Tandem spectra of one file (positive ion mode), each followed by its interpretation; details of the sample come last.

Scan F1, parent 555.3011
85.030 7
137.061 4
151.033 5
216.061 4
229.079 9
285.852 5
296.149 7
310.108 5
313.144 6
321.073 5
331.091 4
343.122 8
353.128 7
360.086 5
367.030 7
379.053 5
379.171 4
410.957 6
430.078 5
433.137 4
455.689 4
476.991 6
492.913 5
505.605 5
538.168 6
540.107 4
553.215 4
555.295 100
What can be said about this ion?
Ion formula probably C23H48NaO13+. This ion alone may not settle the call. Observed at 152 s.

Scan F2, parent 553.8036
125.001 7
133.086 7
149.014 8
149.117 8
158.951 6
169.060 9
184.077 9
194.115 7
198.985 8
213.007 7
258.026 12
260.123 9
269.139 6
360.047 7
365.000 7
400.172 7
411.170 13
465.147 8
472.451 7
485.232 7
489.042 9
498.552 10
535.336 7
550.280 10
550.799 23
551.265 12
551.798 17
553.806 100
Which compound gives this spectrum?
Small ions: 169.060 C7H9N2O3+, 149.117 C7H17O3+, 133.086 C6H13O3+. Possible markers: 133.086 (polyethylene glycol unit). No formula scored well. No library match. Observed at 194 s.

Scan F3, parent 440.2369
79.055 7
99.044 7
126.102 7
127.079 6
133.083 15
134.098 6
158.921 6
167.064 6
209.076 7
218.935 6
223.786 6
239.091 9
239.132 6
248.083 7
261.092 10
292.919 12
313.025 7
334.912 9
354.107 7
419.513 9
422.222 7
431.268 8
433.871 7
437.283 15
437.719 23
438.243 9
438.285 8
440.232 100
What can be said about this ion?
Small ions: 126.102 C6H12N3+, 99.044 C5H7O2+. No formula scored well. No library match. Observed at 227 s.
